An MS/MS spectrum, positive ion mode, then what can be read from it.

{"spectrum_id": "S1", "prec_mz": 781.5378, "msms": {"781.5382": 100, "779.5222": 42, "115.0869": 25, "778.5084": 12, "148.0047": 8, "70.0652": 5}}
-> Low-mass fragments fit 115.0869 C5H11N2O+, 70.0652 C4H8N+. No confident formula. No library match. It comes off at 1279 s.

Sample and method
Organism or sample type: Vibrio coralliilyticus
Mass spectrometer: impact II
Run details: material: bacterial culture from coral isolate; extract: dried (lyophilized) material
